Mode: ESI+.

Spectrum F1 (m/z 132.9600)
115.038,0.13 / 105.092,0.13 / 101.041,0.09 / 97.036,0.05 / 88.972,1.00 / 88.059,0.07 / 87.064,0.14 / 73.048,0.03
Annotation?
Likely inorganic or metal-containing ion. This scan alone may not settle the call. Retention 83 s.

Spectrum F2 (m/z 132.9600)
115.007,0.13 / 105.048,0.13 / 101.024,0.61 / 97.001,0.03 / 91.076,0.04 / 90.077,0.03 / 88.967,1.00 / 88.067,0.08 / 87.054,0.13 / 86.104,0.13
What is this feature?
Likely inorganic or metal-containing ion. This scan alone may not settle the call. Retention 84 s.

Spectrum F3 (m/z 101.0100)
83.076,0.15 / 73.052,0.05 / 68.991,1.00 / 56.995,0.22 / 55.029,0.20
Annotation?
Likely inorganic or metal-containing ion. This scan alone may not settle the call. Retention 90 s.

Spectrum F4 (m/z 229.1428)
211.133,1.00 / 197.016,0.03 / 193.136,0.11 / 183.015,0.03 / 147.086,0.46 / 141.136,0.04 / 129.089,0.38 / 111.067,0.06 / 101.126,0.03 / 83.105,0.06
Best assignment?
Best ion formula, uncertain: C12H21O4+. Retention 84 s.
Peaks:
  211.133 C12H19O3+

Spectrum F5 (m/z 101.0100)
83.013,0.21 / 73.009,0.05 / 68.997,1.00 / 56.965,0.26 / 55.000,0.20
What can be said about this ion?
Likely inorganic or metal-containing ion. This scan alone may not settle the call. Retention 88 s.

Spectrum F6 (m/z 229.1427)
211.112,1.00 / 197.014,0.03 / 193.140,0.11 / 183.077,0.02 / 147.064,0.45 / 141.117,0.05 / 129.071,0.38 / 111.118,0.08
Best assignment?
Best ion formula, uncertain: C12H21O4+. This scan alone may not settle the call. Some main peaks are unassigned, so the spectrum may be mixed. Retention 83 s.

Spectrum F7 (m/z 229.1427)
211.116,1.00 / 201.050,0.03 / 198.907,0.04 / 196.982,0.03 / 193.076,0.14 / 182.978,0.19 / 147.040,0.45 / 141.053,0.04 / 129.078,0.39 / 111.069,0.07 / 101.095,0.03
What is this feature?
Best ion formula, uncertain: C12H21O4+. This scan alone may not settle the call. Some main peaks are unassigned, so the spectrum may be mixed. Retention 85 s.

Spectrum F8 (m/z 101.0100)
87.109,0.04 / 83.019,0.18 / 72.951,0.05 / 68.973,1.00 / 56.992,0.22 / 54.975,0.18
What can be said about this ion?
Likely inorganic or metal-containing ion. This scan alone may not settle the call. Retention 89 s.

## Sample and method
Acquired on: LTQ Orbitrap Velos (Thermo Scientific)
Run type: pooled QC
Study: MetaboLights MTBLS146 - GNPS Pregnancy-Induced Metabolic Phenotype Variations in Maternal Plasma
Tags: Homo sapiens
Repository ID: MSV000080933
